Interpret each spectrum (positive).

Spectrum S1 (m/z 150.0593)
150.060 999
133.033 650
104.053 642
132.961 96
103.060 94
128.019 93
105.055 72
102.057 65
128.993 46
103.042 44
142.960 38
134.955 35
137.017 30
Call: Losses from the precursor: NH3 to 133.033, CH2O2 to 104.053. Retention 24 s.

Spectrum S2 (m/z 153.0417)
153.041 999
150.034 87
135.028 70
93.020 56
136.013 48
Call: Losses from the precursor: C2H4O2 to 93.020. Tentative composition C5H5N4O2+. This scan alone may not settle the call. Retention 35 s.

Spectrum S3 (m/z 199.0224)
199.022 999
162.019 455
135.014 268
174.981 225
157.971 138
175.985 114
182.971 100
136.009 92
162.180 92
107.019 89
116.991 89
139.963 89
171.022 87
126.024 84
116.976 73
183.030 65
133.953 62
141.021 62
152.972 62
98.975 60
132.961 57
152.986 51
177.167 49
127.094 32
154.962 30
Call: Tentative composition C6H8NaO6+. This ion alone may not settle the call. Much of the strong signal is not assigned to this ion. Retention 21 s.

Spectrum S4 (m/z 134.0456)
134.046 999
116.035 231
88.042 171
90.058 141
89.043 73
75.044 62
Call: Losses from the precursor: H2O to 116.035. Composition C4H8NO4+; not identified further. This scan alone may not settle the call. Retention 25 s.

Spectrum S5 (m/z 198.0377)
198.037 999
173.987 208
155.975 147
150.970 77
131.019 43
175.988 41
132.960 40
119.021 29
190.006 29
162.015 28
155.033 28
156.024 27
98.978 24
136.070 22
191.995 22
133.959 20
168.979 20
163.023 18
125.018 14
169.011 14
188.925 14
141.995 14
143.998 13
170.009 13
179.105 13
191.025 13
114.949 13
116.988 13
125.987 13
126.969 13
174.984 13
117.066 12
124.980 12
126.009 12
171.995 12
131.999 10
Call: Likely inorganic or metal-containing ion. This scan alone may not settle the call. Retention 22 s.

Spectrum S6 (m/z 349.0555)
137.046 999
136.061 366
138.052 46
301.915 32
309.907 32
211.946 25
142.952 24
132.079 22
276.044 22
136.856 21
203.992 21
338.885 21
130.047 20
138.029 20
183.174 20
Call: [M+H]+ of C10H13N4O8P; best candidate, uncertain: Inosine-5'-monophosphate, O=c1nc[nH]c2c1ncn2C1OC(COP(=O)(O)O)C(O)C1O. Class: Purine nucleotides. Retention 27 s.
Possible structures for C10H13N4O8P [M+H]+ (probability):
- Inosine-5'-monophosphate, O=c1nc[nH]c2c1ncn2C1OC(COP(=O)(O)O)C(O)C1O: 0.65
- not listed: 0.35

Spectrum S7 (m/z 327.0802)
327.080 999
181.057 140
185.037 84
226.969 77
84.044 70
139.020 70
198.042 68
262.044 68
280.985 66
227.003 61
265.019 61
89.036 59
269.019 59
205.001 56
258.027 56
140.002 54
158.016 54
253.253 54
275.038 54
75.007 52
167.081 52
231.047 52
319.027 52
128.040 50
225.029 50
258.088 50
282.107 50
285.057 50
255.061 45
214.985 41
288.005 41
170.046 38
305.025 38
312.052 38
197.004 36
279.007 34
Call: Composition C11H16N2NaO8+; not identified further. This ion alone may not settle the call. Retention 38 s.

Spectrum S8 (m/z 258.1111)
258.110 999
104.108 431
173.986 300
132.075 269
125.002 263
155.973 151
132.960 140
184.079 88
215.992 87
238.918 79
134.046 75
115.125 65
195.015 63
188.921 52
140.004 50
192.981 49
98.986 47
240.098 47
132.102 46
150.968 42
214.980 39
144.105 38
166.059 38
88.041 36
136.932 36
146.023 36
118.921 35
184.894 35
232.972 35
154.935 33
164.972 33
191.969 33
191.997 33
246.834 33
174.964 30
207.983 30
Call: Fragments: 240.098 C8H19NO5P+, 132.102 C6H14NO2+. Tentative composition C8H21NO6P+. Retention 18 s.

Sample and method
Instrument: maXis
Run details: run type: pooled QC
Title: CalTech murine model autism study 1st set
